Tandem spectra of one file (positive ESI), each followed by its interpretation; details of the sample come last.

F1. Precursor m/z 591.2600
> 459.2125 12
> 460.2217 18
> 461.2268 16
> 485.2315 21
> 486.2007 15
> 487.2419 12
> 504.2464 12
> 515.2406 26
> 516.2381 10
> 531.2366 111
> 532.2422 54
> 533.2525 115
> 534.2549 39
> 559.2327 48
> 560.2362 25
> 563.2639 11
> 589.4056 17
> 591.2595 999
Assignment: Neutral losses: CH4O to 559.2327, C2H4O2 to 531.2366. Retention time: 6.4 min.

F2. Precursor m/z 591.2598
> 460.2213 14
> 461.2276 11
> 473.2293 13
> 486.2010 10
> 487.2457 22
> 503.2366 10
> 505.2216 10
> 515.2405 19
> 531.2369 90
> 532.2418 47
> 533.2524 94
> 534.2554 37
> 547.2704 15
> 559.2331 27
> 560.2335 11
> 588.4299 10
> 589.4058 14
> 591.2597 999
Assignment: Neutral losses: CH4O to 559.2331, C2H4O2 to 531.2369. Retention time: 6.4 min.

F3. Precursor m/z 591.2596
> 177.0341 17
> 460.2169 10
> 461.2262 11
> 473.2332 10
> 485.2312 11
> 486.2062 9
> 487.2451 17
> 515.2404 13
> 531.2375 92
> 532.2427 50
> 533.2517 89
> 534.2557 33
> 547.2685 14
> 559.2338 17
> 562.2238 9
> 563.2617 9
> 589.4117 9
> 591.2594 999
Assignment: Neutral losses: CO2 to 547.2685, C2H4O2 to 531.2375. Retention time: 6.4 min.

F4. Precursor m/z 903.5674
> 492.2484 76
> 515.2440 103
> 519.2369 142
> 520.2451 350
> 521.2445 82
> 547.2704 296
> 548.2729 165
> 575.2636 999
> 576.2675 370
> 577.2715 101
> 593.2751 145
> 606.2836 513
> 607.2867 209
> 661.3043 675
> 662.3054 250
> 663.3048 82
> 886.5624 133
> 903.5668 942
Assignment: Ion formula probably C55H75N4O7+. The call may need more than this one scan. (p = 0.53). Retention time: 6.5 min.
Peaks: 492.2484 C28H34N3O5+ | 519.2369 C31H35O7+ | 520.2451 C29H34N3O6+ | 521.2445 C33H33N2O4+ | 575.2636 C35H35N4O4+ | 593.2751 C35H37N4O5+ | 661.3043 C41H43NO7+• | 663.3048 C40H43N2O7+ | 886.5624 C55H74N4O6+• | 903.5668 precursor

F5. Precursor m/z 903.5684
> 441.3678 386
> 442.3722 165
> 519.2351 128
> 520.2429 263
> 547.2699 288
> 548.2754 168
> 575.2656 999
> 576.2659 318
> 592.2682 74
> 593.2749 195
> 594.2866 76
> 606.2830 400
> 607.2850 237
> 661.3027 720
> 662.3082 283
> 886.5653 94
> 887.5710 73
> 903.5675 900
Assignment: Ion formula probably C55H75N4O7+. The call may need more than this one scan. (p = 0.59). Retention time: 6.6 min.
Peaks: 441.3678 C25H49N2O4+ | 519.2351 C29H33N3O6+• | 520.2429 C29H34N3O6+ | 548.2754 C31H38N3O6+ | 575.2656 C35H35N4O4+ | 593.2749 C35H37N4O5+ | 594.2866 C37H40NO6+ | 606.2830 C36H38N4O5+• | 661.3027 C39H41N4O6+ | 903.5675 precursor

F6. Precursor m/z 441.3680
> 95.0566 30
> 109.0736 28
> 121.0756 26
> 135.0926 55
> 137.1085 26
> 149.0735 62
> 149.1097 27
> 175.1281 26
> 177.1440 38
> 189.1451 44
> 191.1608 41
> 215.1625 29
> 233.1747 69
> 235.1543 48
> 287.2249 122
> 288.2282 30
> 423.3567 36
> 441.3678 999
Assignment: Neutral losses: H2O to 423.3567. Small ions: 121.0756 C7H9N2+. Retention time: 6.6 min.

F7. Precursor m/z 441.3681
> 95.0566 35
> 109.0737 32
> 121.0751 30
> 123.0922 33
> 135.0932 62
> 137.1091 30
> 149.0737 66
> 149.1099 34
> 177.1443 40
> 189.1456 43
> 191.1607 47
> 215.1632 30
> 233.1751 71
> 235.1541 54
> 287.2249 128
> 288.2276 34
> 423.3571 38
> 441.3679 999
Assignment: Neutral losses: H2O to 423.3571. Small ions: 123.0922 C7H11N2+. Retention time: 6.6 min.

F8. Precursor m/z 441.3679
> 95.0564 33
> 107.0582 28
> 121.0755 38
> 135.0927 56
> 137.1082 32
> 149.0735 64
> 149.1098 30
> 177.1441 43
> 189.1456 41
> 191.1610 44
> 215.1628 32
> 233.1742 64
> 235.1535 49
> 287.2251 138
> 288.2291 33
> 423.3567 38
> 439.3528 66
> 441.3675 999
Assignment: Neutral losses: H2O to 423.3567. Retention time: 6.6 min.

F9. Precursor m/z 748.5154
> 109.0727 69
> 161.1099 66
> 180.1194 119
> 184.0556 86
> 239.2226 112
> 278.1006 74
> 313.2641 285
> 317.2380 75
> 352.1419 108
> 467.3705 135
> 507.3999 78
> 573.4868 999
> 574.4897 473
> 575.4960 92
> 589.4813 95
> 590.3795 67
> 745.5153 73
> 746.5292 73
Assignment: No confident match or formula. Retention time: 6.7 min.

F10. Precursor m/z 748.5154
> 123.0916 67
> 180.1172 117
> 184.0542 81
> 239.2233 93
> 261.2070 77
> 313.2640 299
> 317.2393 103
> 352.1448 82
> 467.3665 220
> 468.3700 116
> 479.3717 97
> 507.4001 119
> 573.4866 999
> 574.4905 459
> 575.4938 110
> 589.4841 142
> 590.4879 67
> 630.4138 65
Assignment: Small ions: 123.0916 C7H11N2+. Retention time: 6.7 min.

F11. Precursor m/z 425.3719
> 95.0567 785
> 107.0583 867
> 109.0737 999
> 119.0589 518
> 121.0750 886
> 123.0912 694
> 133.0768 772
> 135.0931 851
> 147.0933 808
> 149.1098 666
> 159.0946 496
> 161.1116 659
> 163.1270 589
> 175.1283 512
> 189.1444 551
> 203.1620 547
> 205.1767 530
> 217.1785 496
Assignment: Small ions: 123.0912 C7H11N2+. Retention time: 6.7 min.

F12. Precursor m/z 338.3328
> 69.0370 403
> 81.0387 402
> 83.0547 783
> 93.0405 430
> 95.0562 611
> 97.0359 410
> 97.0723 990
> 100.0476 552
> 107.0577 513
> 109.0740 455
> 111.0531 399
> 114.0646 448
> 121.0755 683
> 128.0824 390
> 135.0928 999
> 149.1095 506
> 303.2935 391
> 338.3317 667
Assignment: Small ions: 121.0755 C7H9N2+. Retention time: 6.8 min.

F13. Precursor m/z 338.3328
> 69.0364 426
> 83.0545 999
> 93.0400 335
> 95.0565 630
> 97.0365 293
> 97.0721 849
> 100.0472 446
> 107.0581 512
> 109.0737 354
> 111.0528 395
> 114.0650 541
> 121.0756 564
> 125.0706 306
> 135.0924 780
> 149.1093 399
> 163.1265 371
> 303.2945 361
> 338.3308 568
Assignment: Neutral losses: H2O + NH3 to 303.2945. Small ions: 125.0706 C6H9N2O+, 121.0756 C7H9N2+. Retention time: 6.8 min.

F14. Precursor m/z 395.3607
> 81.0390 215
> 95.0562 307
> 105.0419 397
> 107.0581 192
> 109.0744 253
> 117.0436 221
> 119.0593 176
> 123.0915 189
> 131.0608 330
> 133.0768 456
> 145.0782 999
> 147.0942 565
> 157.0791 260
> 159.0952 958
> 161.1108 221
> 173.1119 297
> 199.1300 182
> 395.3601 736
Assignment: Small ions: 131.0608 C8H7N2+, 123.0915 C7H11N2+. Retention time: 6.8 min.

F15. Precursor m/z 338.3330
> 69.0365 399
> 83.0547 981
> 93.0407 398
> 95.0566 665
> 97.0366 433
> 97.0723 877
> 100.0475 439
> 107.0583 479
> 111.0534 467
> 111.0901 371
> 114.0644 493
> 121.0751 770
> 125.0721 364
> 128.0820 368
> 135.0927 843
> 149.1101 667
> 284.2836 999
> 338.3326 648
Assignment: Small ions: 128.0820 C5H10N3O+. Retention time: 6.8 min.

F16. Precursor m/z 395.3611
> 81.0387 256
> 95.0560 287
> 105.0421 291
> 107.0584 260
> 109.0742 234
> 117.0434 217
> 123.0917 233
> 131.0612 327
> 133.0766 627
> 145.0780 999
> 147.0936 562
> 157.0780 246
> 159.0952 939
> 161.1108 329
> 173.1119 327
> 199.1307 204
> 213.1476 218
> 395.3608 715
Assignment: Small ions: 123.0917 C7H11N2+. Retention time: 6.9 min.

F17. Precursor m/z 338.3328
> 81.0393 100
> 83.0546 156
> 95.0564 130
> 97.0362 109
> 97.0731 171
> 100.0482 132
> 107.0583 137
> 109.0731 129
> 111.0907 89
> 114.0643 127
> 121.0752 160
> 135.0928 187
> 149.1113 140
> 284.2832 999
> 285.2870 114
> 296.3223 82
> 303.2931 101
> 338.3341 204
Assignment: No confident match or formula. Retention time: 6.9 min.

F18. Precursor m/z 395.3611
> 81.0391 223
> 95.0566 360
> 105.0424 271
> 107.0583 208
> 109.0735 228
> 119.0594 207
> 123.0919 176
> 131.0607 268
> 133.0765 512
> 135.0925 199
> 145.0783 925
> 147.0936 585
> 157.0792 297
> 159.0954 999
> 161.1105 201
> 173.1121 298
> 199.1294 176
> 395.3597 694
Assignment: Small ions: 133.0765 C8H9N2+, 131.0607 C8H7N2+, 123.0919 C7H11N2+. Retention time: 6.9 min.

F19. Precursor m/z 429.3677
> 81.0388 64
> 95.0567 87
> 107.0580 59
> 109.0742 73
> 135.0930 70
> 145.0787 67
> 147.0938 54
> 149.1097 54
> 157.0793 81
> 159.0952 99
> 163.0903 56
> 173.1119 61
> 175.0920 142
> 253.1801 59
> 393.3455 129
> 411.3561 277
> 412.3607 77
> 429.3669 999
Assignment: Neutral losses: H2O to 411.3561, 2 H2O to 393.3455. Retention time: 6.9 min.

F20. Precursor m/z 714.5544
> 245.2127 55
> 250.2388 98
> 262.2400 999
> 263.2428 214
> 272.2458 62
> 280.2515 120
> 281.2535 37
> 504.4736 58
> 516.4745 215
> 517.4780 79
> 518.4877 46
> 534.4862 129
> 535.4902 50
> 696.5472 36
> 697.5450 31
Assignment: Ion formula probably C40H76NO9+. A better scan would help confirm this. Retention time: 6.9 min.

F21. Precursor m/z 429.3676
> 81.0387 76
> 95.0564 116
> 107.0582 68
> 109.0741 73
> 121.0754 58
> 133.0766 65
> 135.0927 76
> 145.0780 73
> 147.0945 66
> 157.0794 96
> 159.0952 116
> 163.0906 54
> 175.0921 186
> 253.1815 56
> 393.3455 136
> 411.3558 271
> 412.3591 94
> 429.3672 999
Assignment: Neutral losses: H2O to 411.3558, 2 H2O to 393.3455. Retention time: 7.0 min.

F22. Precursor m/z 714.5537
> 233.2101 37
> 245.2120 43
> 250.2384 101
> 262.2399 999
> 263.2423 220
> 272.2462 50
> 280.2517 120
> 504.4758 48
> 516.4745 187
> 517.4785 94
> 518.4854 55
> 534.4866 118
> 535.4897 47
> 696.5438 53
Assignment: Ion formula probably C40H76NO9+. Retention time: 7.0 min.

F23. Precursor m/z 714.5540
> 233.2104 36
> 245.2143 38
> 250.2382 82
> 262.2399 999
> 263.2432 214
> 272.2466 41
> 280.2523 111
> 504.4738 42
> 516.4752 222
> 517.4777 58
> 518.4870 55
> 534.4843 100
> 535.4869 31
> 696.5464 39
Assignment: Ion formula probably C40H76NO9+. A better scan would help confirm this. Retention time: 7.0 min.

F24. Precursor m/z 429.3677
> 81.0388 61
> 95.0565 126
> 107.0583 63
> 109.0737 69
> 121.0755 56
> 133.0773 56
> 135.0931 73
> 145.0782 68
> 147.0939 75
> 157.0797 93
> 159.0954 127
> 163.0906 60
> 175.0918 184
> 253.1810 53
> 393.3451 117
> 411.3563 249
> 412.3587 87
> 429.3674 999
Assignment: Neutral losses: H2O to 411.3563, 2 H2O to 393.3451. Retention time: 7.0 min.

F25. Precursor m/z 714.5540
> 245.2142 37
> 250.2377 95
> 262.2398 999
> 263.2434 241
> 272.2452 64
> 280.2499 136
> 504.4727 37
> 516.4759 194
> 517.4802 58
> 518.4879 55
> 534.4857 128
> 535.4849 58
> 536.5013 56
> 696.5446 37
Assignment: Ion formula probably C40H76NO9+. Retention time: 7.0 min.

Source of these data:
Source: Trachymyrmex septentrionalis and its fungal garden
Instrument: impact HD
Study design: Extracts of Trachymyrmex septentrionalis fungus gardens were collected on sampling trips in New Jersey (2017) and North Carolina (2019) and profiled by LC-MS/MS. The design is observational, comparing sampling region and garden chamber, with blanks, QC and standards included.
Extract: dichloromethane:methanol 2:1
Latitude and longitude as deposited: 35.86 N, 78.76 W
Material: fungus garden
Dataset: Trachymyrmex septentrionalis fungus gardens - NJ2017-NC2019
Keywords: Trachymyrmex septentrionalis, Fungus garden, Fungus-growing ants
